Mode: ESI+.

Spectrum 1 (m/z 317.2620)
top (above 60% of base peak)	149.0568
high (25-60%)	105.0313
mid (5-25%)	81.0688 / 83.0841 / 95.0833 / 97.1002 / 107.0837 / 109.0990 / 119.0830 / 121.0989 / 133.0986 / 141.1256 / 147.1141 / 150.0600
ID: Low-mass fragments fit 97.1002 C7H13+, 83.0841 C6H11+. Elutes at 370 s.

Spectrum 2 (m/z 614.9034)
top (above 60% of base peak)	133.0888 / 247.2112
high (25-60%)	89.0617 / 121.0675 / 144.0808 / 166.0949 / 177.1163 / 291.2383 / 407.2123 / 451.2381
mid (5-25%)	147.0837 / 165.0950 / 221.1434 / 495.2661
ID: Low-mass fragments fit 89.0617 C4H9O2+. Elutes at 416 s.

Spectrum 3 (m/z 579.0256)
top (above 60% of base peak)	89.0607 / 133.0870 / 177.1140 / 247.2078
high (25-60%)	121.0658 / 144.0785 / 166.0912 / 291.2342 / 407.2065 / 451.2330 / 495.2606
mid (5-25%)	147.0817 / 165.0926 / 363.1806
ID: Low-mass fragments fit 89.0607 C4H9O2+. Elutes at 409 s.

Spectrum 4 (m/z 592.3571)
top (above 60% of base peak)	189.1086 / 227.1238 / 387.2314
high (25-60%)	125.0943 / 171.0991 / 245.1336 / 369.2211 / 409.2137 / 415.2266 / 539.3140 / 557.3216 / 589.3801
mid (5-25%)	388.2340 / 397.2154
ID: Neutral losses: H2O + NH3 to 557.3216. Elutes at 341 s.

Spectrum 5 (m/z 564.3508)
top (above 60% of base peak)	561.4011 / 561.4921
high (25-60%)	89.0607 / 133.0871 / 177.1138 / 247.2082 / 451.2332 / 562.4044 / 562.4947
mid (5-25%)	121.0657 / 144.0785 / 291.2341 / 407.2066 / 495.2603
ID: Low-mass fragments fit 89.0607 C4H9O2+. Elutes at 409 s.

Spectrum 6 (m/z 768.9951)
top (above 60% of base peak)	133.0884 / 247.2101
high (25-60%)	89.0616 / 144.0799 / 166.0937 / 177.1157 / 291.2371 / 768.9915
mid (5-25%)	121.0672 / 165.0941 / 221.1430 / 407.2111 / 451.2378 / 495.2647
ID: Low-mass fragments fit 89.0616 C4H9O2+. Elutes at 412 s.

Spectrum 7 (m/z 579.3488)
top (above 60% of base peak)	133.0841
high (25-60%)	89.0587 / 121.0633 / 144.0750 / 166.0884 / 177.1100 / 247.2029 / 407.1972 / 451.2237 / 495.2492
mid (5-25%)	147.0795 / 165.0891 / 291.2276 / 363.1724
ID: Low-mass fragments fit 89.0587 C4H9O2+. Elutes at 408 s.

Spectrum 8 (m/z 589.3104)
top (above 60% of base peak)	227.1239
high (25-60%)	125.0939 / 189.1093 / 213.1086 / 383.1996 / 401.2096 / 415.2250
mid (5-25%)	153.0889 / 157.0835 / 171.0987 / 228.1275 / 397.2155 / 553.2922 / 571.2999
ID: Neutral losses: H2O to 571.2999, 2 H2O to 553.2922. Tentative formulas, best first: C26H45N4O11+ (score 0.14, explains 100%). Elutes at 334 s.

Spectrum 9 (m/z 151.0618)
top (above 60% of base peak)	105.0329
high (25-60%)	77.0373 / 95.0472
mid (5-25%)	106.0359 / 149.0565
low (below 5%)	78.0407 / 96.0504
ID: Ion C6H7N4O+, likely [M+H]+ of C6H6N4O; structure open. A better scan would help confirm this. Confidence 0.84. Elutes at 359 s.

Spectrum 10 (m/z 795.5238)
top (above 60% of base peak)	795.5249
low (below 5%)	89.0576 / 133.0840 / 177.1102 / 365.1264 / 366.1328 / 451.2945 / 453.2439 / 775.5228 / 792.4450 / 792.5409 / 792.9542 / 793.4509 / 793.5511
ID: Neutral losses: HF to 775.5228. Elutes at 391 s.

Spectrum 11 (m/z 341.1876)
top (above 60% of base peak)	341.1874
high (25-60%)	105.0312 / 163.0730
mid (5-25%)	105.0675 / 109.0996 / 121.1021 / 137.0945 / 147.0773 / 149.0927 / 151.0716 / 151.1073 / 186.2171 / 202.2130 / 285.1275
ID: Neutral losses: C4H8 to 285.1275. Low-mass fragments fit 121.1021 C9H13+. Elutes at 353 s.

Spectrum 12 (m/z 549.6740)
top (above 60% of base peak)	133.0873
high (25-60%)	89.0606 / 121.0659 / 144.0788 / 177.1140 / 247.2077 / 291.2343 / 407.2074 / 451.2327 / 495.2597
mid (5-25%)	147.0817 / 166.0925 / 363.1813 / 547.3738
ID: Low-mass fragments fit 89.0606 C4H9O2+. Elutes at 410 s.

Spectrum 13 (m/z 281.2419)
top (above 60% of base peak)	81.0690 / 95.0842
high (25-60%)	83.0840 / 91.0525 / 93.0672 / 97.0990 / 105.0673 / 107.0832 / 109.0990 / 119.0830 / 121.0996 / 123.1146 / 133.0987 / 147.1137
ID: Not annotated. Elutes at 362 s.

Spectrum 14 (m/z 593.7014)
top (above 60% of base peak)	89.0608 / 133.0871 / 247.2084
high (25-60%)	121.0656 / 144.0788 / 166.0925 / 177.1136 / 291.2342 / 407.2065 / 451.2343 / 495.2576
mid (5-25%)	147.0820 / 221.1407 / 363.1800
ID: Low-mass fragments fit 89.0608 C4H9O2+. Elutes at 410 s.

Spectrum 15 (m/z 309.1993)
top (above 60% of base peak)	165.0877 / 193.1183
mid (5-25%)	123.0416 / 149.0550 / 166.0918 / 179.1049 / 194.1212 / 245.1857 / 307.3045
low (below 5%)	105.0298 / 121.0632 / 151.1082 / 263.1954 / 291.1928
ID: Tentative formulas, best first: C13H29N2O6+ (score 0.16, explains 76%). Elutes at 382 s.

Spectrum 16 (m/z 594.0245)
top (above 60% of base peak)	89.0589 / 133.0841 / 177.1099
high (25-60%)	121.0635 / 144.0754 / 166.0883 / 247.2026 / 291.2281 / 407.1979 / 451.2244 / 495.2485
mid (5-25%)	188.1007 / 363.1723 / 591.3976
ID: Low-mass fragments fit 144.0754 C5H10N3O2+, 89.0589 C4H9O2+. Elutes at 408 s.

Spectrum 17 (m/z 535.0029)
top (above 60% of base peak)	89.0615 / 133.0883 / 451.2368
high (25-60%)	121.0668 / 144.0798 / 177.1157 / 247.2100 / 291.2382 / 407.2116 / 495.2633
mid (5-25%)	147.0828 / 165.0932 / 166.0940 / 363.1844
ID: Low-mass fragments fit 89.0615 C4H9O2+. Elutes at 411 s.

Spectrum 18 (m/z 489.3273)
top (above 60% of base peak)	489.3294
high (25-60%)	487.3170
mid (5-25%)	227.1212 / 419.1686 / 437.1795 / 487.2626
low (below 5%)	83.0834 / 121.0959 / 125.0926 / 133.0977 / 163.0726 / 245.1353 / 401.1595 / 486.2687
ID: Low-mass fragments fit 121.0959 C4H13N2O2+. Elutes at 394 s.

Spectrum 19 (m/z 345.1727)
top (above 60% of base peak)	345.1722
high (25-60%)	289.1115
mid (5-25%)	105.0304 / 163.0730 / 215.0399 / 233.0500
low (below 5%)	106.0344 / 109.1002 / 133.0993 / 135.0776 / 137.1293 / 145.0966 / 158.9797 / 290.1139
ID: Ion formula probably C20H25O5+. The call may need more than this one scan. Elutes at 383 s.

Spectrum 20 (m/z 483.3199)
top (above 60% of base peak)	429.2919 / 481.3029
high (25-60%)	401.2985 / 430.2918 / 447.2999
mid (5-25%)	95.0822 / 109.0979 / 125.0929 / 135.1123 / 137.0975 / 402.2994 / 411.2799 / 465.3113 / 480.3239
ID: Neutral losses: H2O to 465.3113, 2 H2O to 447.2999, 3 H2O to 429.2919. Elutes at 377 s.

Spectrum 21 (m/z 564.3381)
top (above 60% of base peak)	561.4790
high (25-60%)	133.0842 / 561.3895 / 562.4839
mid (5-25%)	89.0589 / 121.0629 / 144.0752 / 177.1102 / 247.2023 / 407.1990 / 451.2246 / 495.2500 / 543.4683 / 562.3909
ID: Low-mass fragments fit 144.0752 C5H10N3O2+, 89.0589 C4H9O2+. Elutes at 409 s.

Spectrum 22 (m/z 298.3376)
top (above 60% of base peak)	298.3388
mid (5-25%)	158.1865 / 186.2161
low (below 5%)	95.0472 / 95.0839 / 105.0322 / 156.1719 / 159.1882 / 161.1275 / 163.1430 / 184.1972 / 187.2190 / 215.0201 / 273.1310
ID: Not annotated. Elutes at 406 s.

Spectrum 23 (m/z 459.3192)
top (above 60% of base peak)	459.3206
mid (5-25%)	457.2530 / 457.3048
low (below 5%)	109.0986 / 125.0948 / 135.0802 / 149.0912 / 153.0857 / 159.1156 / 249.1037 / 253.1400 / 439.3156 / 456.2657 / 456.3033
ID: Neutral losses: HF to 439.3156. Elutes at 340 s.

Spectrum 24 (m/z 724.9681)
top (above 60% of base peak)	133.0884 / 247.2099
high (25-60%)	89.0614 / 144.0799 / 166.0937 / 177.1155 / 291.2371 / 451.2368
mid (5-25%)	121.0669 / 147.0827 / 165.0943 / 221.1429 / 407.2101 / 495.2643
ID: Low-mass fragments fit 89.0614 C4H9O2+. Elutes at 411 s.

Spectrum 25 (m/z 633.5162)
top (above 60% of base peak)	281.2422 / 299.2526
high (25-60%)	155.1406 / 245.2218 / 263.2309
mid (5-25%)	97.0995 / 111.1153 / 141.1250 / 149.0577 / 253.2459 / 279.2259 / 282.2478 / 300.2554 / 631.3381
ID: Low-mass fragments fit 111.1153 C8H15+, 97.0995 C7H13+. Elutes at 371 s.

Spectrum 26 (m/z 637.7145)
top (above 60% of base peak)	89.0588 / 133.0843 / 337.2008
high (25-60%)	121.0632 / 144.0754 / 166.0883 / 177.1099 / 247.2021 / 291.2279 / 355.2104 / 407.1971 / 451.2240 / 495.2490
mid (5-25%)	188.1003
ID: Low-mass fragments fit 144.0754 C5H10N3O2+, 89.0588 C4H9O2+. Elutes at 408 s.

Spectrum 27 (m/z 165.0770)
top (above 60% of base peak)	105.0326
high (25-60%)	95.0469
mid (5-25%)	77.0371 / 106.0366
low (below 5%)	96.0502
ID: Tentative formulas, best first: C7H9N4O+ (score 0.88, explains 75%). Elutes at 403 s.

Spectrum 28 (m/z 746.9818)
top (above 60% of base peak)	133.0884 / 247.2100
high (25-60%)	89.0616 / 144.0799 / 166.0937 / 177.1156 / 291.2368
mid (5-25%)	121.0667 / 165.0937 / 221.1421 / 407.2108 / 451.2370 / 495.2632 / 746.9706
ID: Low-mass fragments fit 89.0616 C4H9O2+. Elutes at 411 s.

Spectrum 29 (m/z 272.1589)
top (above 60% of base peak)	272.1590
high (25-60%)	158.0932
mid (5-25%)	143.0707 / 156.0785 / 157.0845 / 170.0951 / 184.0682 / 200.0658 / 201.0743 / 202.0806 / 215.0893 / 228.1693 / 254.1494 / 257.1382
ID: Neutral losses: H2O to 254.1494, CO2 to 228.1693. Elutes at 387 s.

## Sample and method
Organism: Homo sapiens
Instrument: impact
Extract: methanol-water (1:1)
Material: feces
Clinical group: healthy
Method: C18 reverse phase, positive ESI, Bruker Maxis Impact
Data set: SEED Grants - - Fecal
Keywords: GNPS, SEED Grants, Metabolomics, Fecal
